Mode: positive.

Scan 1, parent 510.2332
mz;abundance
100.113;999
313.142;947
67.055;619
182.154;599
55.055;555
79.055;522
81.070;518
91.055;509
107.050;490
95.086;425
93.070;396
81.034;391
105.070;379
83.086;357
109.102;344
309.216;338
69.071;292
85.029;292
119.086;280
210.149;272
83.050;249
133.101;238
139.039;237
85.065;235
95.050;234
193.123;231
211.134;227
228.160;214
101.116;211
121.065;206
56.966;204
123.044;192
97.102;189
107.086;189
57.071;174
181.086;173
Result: Tentative composition C25H36NO10+. Estimated probability 0.59. CE 27.5.
Assigned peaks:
  228.160 C12H22NO3+
  211.134 C12H19O3+
  210.149 C12H20NO2+
  193.123 C12H17O2+
  182.154 C11H20NO+
  181.086 C10H13O3+
  139.039 C7H7O3+
  133.101 C10H13+
  123.044 C7H7O2+
  121.065 C8H9O+
  119.086 C9H11+
  109.102 C8H13+
  107.086 C8H11+
  107.050 C7H7O+
  105.070 C8H9+
  100.113 C6H14N+
  97.102 C7H13+
  95.086 C7H11+
  95.050 C6H7O+
  93.070 C7H9+
  91.055 C7H7+
  85.065 C5H9O+
  85.029 C4H5O2+
  83.086 C6H11+
  83.050 C5H7O+
  81.070 C6H9+
  81.034 C5H5O+
  79.055 C6H7+
  69.071 C5H9+
  67.055 C5H7+
  57.071 C4H9+
  55.055 C4H7+

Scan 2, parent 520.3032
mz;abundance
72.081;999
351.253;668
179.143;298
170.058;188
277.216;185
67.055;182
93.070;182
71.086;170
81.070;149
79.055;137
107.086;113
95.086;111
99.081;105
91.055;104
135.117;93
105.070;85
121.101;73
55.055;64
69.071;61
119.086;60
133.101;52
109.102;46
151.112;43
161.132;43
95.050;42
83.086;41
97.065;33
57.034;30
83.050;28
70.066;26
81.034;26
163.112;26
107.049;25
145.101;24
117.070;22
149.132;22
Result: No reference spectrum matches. No confident formula. Small ions: 135.117 C10H15+, 133.101 C10H13+, 121.101 C9H13+, 119.086 C9H11+, 107.086 C8H11+, 105.070 C8H9+, 99.081 C6H11O+, 91.055 C7H7+. CE 27.5.

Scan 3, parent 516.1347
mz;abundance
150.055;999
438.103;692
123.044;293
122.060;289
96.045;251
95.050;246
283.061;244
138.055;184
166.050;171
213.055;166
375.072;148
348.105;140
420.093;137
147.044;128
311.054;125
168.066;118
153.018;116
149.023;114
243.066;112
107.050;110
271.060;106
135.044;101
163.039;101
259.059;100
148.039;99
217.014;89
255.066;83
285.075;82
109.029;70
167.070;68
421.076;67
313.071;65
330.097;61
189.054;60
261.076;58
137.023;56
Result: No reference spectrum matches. No confident formula. Small ions: 149.023 C8H5O3+, 138.055 C7H8NO2+, 123.044 C7H7O2+, 122.060 C7H8NO+, 109.029 C6H5O2+, 107.050 C7H7O+. CE 27.5.

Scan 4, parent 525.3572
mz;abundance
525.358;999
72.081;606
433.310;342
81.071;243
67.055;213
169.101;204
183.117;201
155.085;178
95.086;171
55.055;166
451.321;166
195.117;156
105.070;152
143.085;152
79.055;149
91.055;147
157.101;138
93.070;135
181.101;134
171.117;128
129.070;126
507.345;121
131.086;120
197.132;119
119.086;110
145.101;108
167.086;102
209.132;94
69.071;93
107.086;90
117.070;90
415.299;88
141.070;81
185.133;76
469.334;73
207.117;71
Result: The ion is C33H49O5+. Estimated probability 0.99. CE 27.5.
Assigned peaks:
  525.358 C33H49O5+ (precursor)
  451.321 C30H43O3+
  433.310 C30H41O2+
  415.299 C30H39O+
  209.132 C16H17+
  207.117 C16H15+
  197.132 C15H17+
  195.117 C15H15+
  185.133 C14H17+
  183.117 C14H15+
  181.101 C14H13+
  171.117 C13H15+
  169.101 C13H13+
  167.086 C13H11+
  157.101 C12H13+
  155.085 C12H11+
  145.101 C11H13+
  143.085 C11H11+
  141.070 C11H9+
  131.086 C10H11+
  129.070 C10H9+
  119.086 C9H11+
  117.070 C9H9+
  107.086 C8H11+
  105.070 C8H9+
  95.086 C7H11+
  93.070 C7H9+
  91.055 C7H7+
  81.071 C6H9+
  79.055 C6H7+
  69.071 C5H9+
  67.055 C5H7+
  55.055 C4H7+

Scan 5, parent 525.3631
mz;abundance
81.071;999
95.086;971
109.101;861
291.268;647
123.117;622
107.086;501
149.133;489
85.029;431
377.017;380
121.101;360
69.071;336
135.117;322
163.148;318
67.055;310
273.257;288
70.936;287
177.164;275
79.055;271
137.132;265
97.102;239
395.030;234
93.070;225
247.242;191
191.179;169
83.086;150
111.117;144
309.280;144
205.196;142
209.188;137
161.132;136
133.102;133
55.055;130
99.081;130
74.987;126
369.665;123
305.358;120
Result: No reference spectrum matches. No confident formula. Small ions: 163.148 C12H19+, 161.132 C12H17+, 149.133 C11H17+, 137.132 C10H17+, 135.117 C10H15+, 133.102 C10H13+, 123.117 C9H15+, 121.101 C9H13+, 111.117 C8H15+, 109.101 C8H13+, 107.086 C8H11+, 85.029 C4H5O2+. CE 27.5.

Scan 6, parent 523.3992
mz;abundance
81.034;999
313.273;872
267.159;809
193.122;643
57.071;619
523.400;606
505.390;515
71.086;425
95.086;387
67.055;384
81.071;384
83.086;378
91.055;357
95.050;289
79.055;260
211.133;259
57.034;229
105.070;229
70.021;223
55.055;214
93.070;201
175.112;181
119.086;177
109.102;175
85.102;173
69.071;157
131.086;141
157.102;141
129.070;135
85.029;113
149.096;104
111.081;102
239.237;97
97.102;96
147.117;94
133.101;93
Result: C31H55O6+; most likely C31H54O6 as [M+H]+. No structure assigned. Estimated probability 0.82. CE 27.5.
Assigned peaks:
  523.400 C31H55O6+ (precursor)
  505.390 C31H53O5+
  313.273 C19H37O3+
  267.159 C15H23O4+
  239.237 C16H31O+
  211.133 C12H19O3+
  193.122 C12H17O2+
  175.112 C12H15O+
  157.102 C12H13+
  149.096 C10H13O+
  147.117 C11H15+
  133.101 C10H13+
  131.086 C10H11+
  129.070 C10H9+
  119.086 C9H11+
  111.081 C7H11O+
  109.102 C8H13+
  105.070 C8H9+
  97.102 C7H13+
  95.086 C7H11+
  95.050 C6H7O+
  93.070 C7H9+
  91.055 C7H7+
  85.102 C6H13+
  85.029 C4H5O2+
  83.086 C6H11+
  81.071 C6H9+
  81.034 C5H5O+
  79.055 C6H7+
  71.086 C5H11+
  69.071 C5H9+
  67.055 C5H7+
  57.071 C4H9+
  57.034 C3H5O+
  55.055 C4H7+

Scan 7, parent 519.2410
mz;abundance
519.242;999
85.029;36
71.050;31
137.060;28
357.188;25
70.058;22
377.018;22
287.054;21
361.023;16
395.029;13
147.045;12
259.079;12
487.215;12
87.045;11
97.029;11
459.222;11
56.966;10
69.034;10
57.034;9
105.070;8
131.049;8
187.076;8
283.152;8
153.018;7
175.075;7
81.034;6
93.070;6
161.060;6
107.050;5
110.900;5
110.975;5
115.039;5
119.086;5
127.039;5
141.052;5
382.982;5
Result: C22H40NaO12+; most likely C22H40O12 as [M+Na]+. No structure assigned. Estimated probability 0.78. CE 27.5.
Assigned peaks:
  519.242 C22H40NaO12+ (precursor)
  487.215 C21H36NaO11+
  459.222 C22H35O10+
  357.188 C16H30NaO7+
  283.152 C13H24NaO5+
  259.079 C9H16NaO7+
  187.076 C12H11O2+
  175.075 C11H11O2+
  161.060 C10H9O2+
  153.018 C7H5O4+
  147.045 C9H7O2+
  141.052 C5H10NaO3+
  137.060 C8H9O2+
  131.049 C9H7O+
  127.039 C6H7O3+
  119.086 C9H11+
  115.039 C5H7O3+
  107.050 C7H7O+
  105.070 C8H9+
  97.029 C5H5O2+
  93.070 C7H9+
  87.045 C4H7O2+
  85.029 C4H5O2+
  81.034 C5H5O+
  71.050 C4H7O+
  69.034 C4H5O+
  57.034 C3H5O+

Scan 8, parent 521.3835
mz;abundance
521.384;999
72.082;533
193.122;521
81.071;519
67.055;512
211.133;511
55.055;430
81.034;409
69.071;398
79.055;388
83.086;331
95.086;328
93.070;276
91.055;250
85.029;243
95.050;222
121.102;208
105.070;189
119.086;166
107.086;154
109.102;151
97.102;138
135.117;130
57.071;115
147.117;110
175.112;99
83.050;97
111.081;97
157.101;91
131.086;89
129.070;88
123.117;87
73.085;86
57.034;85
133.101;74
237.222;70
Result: The ion is C31H53O6+. Estimated probability 0.93. CE 27.5.
Assigned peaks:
  521.384 C31H53O6+ (precursor)
  237.222 C16H29O+
  211.133 C12H19O3+
  193.122 C12H17O2+
  175.112 C12H15O+
  157.101 C12H13+
  147.117 C11H15+
  135.117 C10H15+
  133.101 C10H13+
  131.086 C10H11+
  129.070 C10H9+
  123.117 C9H15+
  121.102 C9H13+
  119.086 C9H11+
  111.081 C7H11O+
  109.102 C8H13+
  107.086 C8H11+
  105.070 C8H9+
  97.102 C7H13+
  95.086 C7H11+
  95.050 C6H7O+
  93.070 C7H9+
  91.055 C7H7+
  85.029 C4H5O2+
  83.086 C6H11+
  83.050 C5H7O+
  81.071 C6H9+
  81.034 C5H5O+
  79.055 C6H7+
  69.071 C5H9+
  67.055 C5H7+
  57.071 C4H9+
  57.034 C3H5O+
  55.055 C4H7+

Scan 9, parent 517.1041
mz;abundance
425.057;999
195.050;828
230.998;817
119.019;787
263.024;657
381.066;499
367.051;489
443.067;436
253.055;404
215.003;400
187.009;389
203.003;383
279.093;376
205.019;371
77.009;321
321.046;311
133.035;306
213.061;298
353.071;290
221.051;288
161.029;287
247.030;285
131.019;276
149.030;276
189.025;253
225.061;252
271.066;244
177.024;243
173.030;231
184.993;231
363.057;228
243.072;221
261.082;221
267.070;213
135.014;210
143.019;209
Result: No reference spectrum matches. Candidate ion formulas, none certain: C21H26ClN2O9S+ 0.10. CE 27.5.

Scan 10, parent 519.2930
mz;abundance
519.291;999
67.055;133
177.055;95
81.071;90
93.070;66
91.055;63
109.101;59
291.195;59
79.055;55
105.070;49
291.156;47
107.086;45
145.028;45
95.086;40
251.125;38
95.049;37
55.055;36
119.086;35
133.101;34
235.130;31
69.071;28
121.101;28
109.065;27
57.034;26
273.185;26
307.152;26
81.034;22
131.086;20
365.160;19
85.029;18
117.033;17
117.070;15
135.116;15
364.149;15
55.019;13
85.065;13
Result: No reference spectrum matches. No confident formula. Small ions: 133.101 C10H13+, 131.086 C10H11+, 121.101 C9H13+, 119.086 C9H11+, 117.070 C9H9+, 109.101 C8H13+, 109.065 C7H9O+, 105.070 C8H9+, 95.086 C7H11+, 95.049 C6H7O+, 93.070 C7H9+, 91.055 C7H7+, 85.029 C4H5O2+. CE 27.5.

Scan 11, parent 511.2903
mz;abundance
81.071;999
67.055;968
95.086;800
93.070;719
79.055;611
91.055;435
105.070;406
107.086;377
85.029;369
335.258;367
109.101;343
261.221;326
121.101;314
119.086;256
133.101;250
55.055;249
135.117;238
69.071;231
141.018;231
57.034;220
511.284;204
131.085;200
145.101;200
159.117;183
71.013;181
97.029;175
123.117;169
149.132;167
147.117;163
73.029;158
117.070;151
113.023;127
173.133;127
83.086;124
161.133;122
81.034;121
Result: Tentative composition C27H43O9+. Estimated probability 0.81. CE 27.5.
Assigned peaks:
  511.284 C27H43O9+ (precursor)
  335.258 C21H35O3+
  261.221 C18H29O+
  173.133 C13H17+
  161.133 C12H17+
  159.117 C12H15+
  149.132 C11H17+
  147.117 C11H15+
  145.101 C11H13+
  141.018 C6H5O4+
  135.117 C10H15+
  133.101 C10H13+
  131.085 C10H11+
  123.117 C9H15+
  121.101 C9H13+
  119.086 C9H11+
  117.070 C9H9+
  113.023 C5H5O3+
  109.101 C8H13+
  107.086 C8H11+
  105.070 C8H9+
  97.029 C5H5O2+
  95.086 C7H11+
  93.070 C7H9+
  91.055 C7H7+
  85.029 C4H5O2+
  83.086 C6H11+
  81.071 C6H9+
  81.034 C5H5O+
  79.055 C6H7+
  73.029 C3H5O2+
  71.013 C3H3O2+
  69.071 C5H9+
  67.055 C5H7+
  57.034 C3H5O+
  55.055 C4H7+

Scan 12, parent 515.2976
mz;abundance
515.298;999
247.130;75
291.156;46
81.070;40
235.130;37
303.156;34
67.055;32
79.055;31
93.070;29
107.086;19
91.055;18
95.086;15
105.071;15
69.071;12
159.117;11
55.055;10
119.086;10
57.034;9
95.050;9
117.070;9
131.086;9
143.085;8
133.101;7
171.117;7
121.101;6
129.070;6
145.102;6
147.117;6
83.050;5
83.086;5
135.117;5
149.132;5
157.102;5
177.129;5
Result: C28H44NaO7+; most likely C28H44O7 as [M+Na]+. No structure assigned. Estimated probability 0.82. CE 27.5.
Assigned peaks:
  515.298 C28H44NaO7+ (precursor)
  303.156 C16H24NaO4+
  291.156 C15H24NaO4+
  247.130 C13H20NaO3+
  235.130 C12H20NaO3+
  171.117 C13H15+
  159.117 C12H15+
  149.132 C11H17+
  147.117 C11H15+
  145.102 C11H13+
  143.085 C11H11+
  135.117 C10H15+
  133.101 C10H13+
  131.086 C10H11+
  129.070 C10H9+
  121.101 C9H13+
  119.086 C9H11+
  117.070 C9H9+
  107.086 C8H11+
  105.071 C8H9+
  95.086 C7H11+
  95.050 C6H7O+
  93.070 C7H9+
  91.055 C7H7+
  83.086 C6H11+
  83.050 C5H7O+
  81.070 C6H9+
  79.055 C6H7+
  69.071 C5H9+
  67.055 C5H7+
  57.034 C3H5O+
  55.055 C4H7+

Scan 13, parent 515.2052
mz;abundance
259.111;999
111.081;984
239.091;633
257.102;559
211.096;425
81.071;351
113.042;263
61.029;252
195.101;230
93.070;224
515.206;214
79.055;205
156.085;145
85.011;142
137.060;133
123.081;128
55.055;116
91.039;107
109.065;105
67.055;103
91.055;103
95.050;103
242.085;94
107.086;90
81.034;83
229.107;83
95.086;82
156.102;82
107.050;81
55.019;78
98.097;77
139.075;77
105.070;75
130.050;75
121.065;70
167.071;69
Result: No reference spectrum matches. No confident formula. Small ions: 167.071 C9H11O3+, 156.102 C8H14NO2+, 139.075 C8H11O2+, 137.060 C8H9O2+, 130.050 C5H8NO3+, 123.081 C8H11O+, 121.065 C8H9O+, 111.081 C7H11O+, 107.086 C8H11+, 107.050 C7H7O+, 105.070 C8H9+, 95.086 C7H11+, 91.039 C3H7O3+. CE 27.5.

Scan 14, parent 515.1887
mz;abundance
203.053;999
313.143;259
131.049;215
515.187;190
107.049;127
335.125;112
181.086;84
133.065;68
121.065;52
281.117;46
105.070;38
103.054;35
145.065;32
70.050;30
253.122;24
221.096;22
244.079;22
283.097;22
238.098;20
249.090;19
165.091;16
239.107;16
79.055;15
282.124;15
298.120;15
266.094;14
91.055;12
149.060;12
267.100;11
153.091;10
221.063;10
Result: Tentative composition C25H32NaO10+. Estimated probability 0.65. CE 27.5.
Assigned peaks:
  515.187 C25H32NaO10+ (precursor)
  335.125 C19H20NaO4+
  313.143 C19H21O4+
  281.117 C18H17O3+
  203.053 C6H12NaO6+
  181.086 C10H13O3+
  133.065 C9H9O+
  131.049 C9H7O+
  121.065 C8H9O+
  107.049 C7H7O+

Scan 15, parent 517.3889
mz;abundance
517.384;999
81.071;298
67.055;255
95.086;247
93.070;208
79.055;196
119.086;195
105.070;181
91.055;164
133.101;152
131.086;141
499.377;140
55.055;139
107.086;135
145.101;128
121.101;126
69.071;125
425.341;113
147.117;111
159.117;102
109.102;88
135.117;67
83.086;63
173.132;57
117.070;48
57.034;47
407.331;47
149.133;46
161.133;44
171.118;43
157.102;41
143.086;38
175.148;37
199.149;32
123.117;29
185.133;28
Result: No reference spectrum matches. No confident formula. Small ions: 173.132 C13H17+, 161.133 C12H17+, 159.117 C12H15+, 157.102 C12H13+, 149.133 C11H17+, 147.117 C11H15+, 145.101 C11H13+, 143.086 C11H11+, 135.117 C10H15+, 133.101 C10H13+, 131.086 C10H11+, 123.117 C9H15+, 121.101 C9H13+, 119.086 C9H11+, 117.070 C9H9+, 109.102 C8H13+, 107.086 C8H11+, 105.070 C8H9+. CE 27.5.

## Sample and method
Organism listed for the study: Cheniella glauca
Mass spectrometer: Q Exactive
Project: Reference metabolome of Cheniella glauca, several tissues, redundant spectra removed
